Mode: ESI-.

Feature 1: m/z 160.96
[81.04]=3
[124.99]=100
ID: The ion is C6H3Cl2O-. May be an in-source fragment. Retention time: 2831 s. Energy setting: 35.

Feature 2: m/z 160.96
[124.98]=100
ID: Tentative composition C6H3Cl2O-. Retention time: 2810 s. Energy setting: 35.

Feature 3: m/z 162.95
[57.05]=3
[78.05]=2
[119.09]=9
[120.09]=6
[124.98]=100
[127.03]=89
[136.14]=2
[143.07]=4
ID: Tentative composition C6H3Cl2O-. The selected precursor is its M+2 isotope peak. Retention time: 2830 s. Energy setting: 35.

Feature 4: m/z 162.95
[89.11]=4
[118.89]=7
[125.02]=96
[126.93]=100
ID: Tentative composition C6H3Cl2O-. The selected precursor is its M+2 isotope peak. Retention time: 2814 s. Energy setting: 35.

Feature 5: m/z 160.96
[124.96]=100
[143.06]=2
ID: Tentative composition C6H3Cl2O-. This scan alone may not settle the call. Retention time: 2826 s. Energy setting: 35.

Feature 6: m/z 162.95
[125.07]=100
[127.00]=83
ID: Tentative composition C6H3Cl2O-. The selected precursor is its M+2 isotope peak. Retention time: 2828 s. Energy setting: 35.

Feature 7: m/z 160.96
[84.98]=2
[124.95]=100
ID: Tentative composition C6H3Cl2O-. This scan alone may not settle the call. Retention time: 2811 s. Energy setting: 35.

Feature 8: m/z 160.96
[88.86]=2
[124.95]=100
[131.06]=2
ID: Tentative composition C6H3Cl2O-. May be an in-source fragment. Retention time: 2822 s. Energy setting: 35.

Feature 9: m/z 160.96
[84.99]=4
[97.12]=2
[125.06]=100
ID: Tentative composition C6H3Cl2O-. This scan alone may not settle the call. Retention time: 2813 s. Energy setting: 35.

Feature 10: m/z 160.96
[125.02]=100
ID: Tentative composition C6H3Cl2O-. This scan alone may not settle the call. Retention time: 2821 s. Energy setting: 35.

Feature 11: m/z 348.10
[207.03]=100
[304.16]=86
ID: [M-H]- of C16H19N3O4S; a weak lead is Ampicillin, CC1(C)SC2C(NC(=O)C(N)c3ccccc3)C(=O)N2C1C(=O)O or something close to it. This scan alone may not settle the call. Retention time: 2815 s. Energy setting: 35.
Chance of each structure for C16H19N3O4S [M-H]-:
Ampicillin, CC1(C)SC2C(NC(=O)C(N)c3ccccc3)C(=O)N2C1C(=O)O 56%
CC1(C)SC2CN(NC(=O)Cc3ccccc3)C(=O)N2C1C(=O)O 6%
Penicillin T, CC1(C)SC2C(NC(=O)Cc3ccc(N)cc3)C(=O)N2C1C(=O)O 6%
cephradine, CC1=C(C(=O)O)N2C(=O)C(NC(=O)C(N)C3=CCC=CC3)C2SC1 4%
other 28%

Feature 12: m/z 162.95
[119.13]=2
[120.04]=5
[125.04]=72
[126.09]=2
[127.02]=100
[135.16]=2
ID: Tentative composition C6H3Cl2O-. The selected precursor is its M+2 isotope peak. Retention time: 2832 s. Energy setting: 35.

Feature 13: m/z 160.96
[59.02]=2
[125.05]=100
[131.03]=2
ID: Tentative composition C6H3Cl2O-. This scan alone may not settle the call. Retention time: 2819 s. Energy setting: 35.

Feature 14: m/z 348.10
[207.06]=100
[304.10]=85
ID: Tentative composition C16H18N3O4S-. This scan alone may not settle the call. Retention time: 2817 s. Energy setting: 35.

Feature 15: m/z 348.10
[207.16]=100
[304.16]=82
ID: Tentative composition C16H18N3O4S-. This scan alone may not settle the call. Retention time: 2818 s. Energy setting: 35.

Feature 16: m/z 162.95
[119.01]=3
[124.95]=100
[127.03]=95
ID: Tentative composition C6H3Cl2O-. The selected precursor is its M+2 isotope peak. Retention time: 2812 s. Energy setting: 35.

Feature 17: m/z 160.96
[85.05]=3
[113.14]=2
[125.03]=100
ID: Tentative composition C6H3Cl2O-. This scan alone may not settle the call. Retention time: 2817 s. Energy setting: 35.

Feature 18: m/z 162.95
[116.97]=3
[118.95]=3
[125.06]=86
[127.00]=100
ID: Tentative composition C6H3Cl2O-. The selected precursor is its M+2 isotope peak. Retention time: 2810 s. Energy setting: 35.

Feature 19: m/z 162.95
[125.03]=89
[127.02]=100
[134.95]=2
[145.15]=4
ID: Tentative composition C6H3Cl2O-. The selected precursor is its M+2 isotope peak. Retention time: 2819 s. Energy setting: 35.

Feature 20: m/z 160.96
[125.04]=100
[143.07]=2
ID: Tentative composition C6H3Cl2O-. This scan alone may not settle the call. Retention time: 2815 s. Energy setting: 35.

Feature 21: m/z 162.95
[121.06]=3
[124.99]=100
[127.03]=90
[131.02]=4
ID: Tentative composition C6H3Cl2O-. The selected precursor is its M+2 isotope peak. Retention time: 2816 s. Energy setting: 35.

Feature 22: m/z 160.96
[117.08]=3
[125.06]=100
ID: Tentative composition C6H3Cl2O-. This scan alone may not settle the call. Retention time: 2828 s. Energy setting: 35.

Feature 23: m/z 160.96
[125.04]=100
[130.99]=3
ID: The ion is C6H3Cl2O-. May be an in-source fragment. Retention time: 2833 s. Energy setting: 35.

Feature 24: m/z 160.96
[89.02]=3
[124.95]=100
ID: Tentative composition C6H3Cl2O-. This scan alone may not settle the call. Retention time: 2824 s. Energy setting: 35.

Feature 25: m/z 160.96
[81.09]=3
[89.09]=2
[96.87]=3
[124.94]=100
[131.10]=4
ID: Tentative composition C6H3Cl2O-. May be an in-source fragment. Retention time: 2829 s. Energy setting: 35.

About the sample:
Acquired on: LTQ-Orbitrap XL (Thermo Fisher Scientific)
Sample metadata: blank or medium control
Title: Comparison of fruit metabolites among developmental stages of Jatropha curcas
